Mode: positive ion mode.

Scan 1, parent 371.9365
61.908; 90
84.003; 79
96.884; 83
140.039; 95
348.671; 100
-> Reads as inorganic or metal-containing ion. Estimated probability 0.65. RT 24.8 min. Energy setting: 55.

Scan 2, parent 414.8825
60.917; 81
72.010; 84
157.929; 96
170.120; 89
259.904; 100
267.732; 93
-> Reads as inorganic or metal-containing ion. Estimated probability 0.65. RT 22.4 min. Energy setting: 55.

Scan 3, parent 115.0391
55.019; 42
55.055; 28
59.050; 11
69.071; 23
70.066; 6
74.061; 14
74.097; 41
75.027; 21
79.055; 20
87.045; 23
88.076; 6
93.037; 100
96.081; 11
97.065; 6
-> Tentative composition C5H7O3+. The call may need more than this one scan. RT 12.4 min. Energy setting: 55.

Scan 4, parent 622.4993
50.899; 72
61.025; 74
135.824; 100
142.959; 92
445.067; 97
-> Reads as inorganic or metal-containing ion. Estimated probability 0.65. RT 25.7 min. Energy setting: 55.

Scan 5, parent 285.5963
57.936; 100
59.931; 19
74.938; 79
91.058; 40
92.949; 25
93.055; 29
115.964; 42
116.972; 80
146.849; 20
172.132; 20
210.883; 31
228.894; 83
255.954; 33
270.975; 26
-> Reads as inorganic or metal-containing ion. Estimated probability 0.65. RT 21.0 min. Energy setting: 55.

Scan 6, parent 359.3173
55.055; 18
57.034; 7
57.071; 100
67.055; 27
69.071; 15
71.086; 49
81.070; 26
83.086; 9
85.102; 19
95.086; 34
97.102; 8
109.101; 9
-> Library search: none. Formula: undetermined. Fragments with one fitting formula: 109.101 C8H13+, 97.102 C7H13+, 95.086 C7H11+, 85.102 C6H13+, 81.070 C6H9+. RT 16.0 min. Energy setting: 55.

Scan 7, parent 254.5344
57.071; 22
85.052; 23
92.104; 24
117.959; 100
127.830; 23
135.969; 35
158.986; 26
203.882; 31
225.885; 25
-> Reads as inorganic or metal-containing ion. Estimated probability 0.65. RT 20.3 min. Energy setting: 55.

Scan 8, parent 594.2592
70.066; 42 C4H8N+
114.055; 5 C5H8NO2+
116.071; 5 C5H10NO2+
178.077; 36 C14H10+•
179.085; 100 C14H11+
180.089; 10
-> Tentative composition C35H36N3O6+. This ion alone may not settle the call. Estimated probability 0.89. RT 10.4 min. Energy setting: 55.

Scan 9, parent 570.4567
57.071; 15 C4H9+
71.086; 11 C5H11+
89.060; 100 C4H9O2+
107.070; 4 C4H11O3+
133.086; 11 C6H13O3+
-> Tentatively CCCCCCCCCCCCCOCCOCCOCCOCCOCCOCCOCCOCCO or a related isomer (C29H60O9, [M+NH4]+). Class: Organooxygen compounds. Estimated probability 0.52. RT 12.7 min. Energy setting: 55.
Structure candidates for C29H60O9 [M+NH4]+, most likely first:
CCCCCCCCCCCCCOCCOCCOCCOCCOCCOCCOCCOCCO (52%)
CC(C)CCCCCCCCCCOCCOCCOCCOCCOCCOCCOCCOCCO (5%)
CCCCCCCCCCCC(C)OCCOCCOCCOCCOCCOCCOCCOCCO (4%)
none of these (39%)

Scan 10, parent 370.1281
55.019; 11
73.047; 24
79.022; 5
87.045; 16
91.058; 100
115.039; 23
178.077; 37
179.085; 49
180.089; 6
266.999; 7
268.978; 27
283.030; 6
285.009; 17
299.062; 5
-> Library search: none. Formula: undetermined. Fragments with one fitting formula: 115.039 C5H7O3+, 87.045 C4H7O2+. RT 10.1 min. Energy setting: 55.

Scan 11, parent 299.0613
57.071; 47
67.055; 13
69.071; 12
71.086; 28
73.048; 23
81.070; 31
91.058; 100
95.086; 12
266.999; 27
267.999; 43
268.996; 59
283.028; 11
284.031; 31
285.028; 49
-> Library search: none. Formula: undetermined. Fragments with one fitting formula: 95.086 C7H11+, 81.070 C6H9+. RT 11.8 min. Energy setting: 55.

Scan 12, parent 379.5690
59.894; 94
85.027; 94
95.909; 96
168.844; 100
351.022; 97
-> Reads as inorganic or metal-containing ion. Estimated probability 0.65. RT 24.1 min. Energy setting: 55.

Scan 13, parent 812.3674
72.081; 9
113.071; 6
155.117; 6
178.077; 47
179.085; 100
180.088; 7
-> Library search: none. Formula: undetermined. Fragments with one fitting formula: 113.071 C5H9N2O+, 72.081 C4H10N+. RT 13.8 min. Energy setting: 55.

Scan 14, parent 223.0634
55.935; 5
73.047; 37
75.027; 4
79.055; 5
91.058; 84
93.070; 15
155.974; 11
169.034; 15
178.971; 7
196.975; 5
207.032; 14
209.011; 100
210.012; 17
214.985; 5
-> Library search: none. Formula: undetermined. Fragments with one fitting formula: 93.070 C7H9+, 79.055 C6H7+. RT 20.7 min. Energy setting: 55.

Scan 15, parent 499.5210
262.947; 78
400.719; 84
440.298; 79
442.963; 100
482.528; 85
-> Reads as inorganic or metal-containing ion. Estimated probability 0.65. RT 25.8 min. Energy setting: 55.

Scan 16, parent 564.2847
69.071; 10 C5H9+
86.097; 15 C5H12N+
178.077; 34 C14H10+•
179.085; 100 C14H11+
180.089; 7
-> Tentative composition C35H38N3O4+. This ion alone may not settle the call. Estimated probability 0.85. RT 11.7 min. Energy setting: 55.

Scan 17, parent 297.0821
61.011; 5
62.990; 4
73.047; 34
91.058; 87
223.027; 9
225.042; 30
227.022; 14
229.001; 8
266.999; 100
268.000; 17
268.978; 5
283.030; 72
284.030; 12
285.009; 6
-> Reads as siloxane background ion. Estimated probability 0.95. RT 18.1 min. Energy setting: 55.

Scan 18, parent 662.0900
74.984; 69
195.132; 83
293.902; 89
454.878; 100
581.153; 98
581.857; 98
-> Reads as inorganic or metal-containing ion. Estimated probability 0.65. RT 25.3 min. Energy setting: 55.

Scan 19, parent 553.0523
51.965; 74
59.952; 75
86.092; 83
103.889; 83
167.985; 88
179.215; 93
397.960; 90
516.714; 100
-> Reads as inorganic or metal-containing ion. Estimated probability 0.65. RT 22.6 min. Energy setting: 55.

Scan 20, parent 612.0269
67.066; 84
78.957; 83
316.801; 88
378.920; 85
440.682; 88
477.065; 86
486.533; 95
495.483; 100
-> Reads as inorganic or metal-containing ion. Estimated probability 0.65. RT 23.5 min. Energy setting: 55.

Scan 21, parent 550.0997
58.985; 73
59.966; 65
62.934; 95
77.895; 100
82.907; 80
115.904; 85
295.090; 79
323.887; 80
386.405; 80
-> Reads as inorganic or metal-containing ion. Estimated probability 0.65. RT 23.8 min. Energy setting: 55.

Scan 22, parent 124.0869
53.907; 1
53.914; 1
55.055; 1 C4H7+ loss of C2H3N3
67.055; 1 C5H7+ loss of CH3N3
81.070; 1
83.061; 15 C4H7N2+ loss of C2H3N
84.045; 6
116.972; 1
124.087; 100 C6H10N3+ (precursor)
-> Tentative composition C6H10N3+. Estimated probability 0.71. RT 15.7 min. Energy setting: 55.

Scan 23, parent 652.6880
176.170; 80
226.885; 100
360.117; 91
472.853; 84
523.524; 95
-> Reads as inorganic or metal-containing ion. Estimated probability 0.65. RT 22.8 min. Energy setting: 55.

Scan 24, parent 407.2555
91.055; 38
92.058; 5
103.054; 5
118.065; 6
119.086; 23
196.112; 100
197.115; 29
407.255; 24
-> [M+H]+ of C30H31N, probably diAMS, CC(C)(c1ccccc1)c1ccc(Nc2ccc(C(C)(C)c3ccccc3)cc2)cc1. What was isolated is the M+1 isotope of that ion. Estimated probability 0.78. RT 14.7 min. Energy setting: 55.

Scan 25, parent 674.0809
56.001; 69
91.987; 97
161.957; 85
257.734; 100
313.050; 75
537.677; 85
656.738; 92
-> Reads as inorganic or metal-containing ion. Estimated probability 0.65. RT 23.1 min. Energy setting: 55.

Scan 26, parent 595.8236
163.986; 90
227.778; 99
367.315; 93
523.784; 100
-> Reads as inorganic or metal-containing ion. Estimated probability 0.65. RT 24.9 min. Energy setting: 55.

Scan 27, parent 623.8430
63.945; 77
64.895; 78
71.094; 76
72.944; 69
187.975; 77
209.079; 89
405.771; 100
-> Reads as inorganic or metal-containing ion. Estimated probability 0.65. RT 21.1 min. Energy setting: 55.

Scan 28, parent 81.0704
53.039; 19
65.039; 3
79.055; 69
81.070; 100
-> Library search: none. Formula: undetermined. Mass differences fit C2H4 to 53.039. Fragments with one fitting formula: 79.055 C6H7+. RT 10.9 min. Energy setting: 55.

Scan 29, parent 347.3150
53.003; 7 C3HO+
57.071; 100 C4H9+
71.086; 49 C5H11+
85.102; 14 C6H13+
89.060; 67
-> Tentatively 2-[2-(2-tetradecoxyethoxy)ethoxy]ethanol, CCCCCCCCCCCCCCOCCOCCOCCO or a related isomer (C20H42O4, [M+H]+). Class: Organooxygen compounds. Estimated probability 0.68. RT 14.2 min. Energy setting: 55.
Structure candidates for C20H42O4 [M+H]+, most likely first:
2-[2-(2-tetradecoxyethoxy)ethoxy]ethanol, CCCCCCCCCCCCCCOCCOCCOCCO (68%)
none of these (32%)

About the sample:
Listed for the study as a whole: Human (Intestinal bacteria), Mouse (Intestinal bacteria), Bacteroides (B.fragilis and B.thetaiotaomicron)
Instrument: Thermo Q-Exactive HF
Study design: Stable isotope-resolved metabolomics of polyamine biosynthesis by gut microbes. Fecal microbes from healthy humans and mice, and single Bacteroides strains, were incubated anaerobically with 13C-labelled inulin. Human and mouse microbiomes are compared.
Time: 24 h
Treatment: 13C-labelled inulin tracer
Method: Fmoc-derivatization-LC-HRMS
Material: microbial cells
Project: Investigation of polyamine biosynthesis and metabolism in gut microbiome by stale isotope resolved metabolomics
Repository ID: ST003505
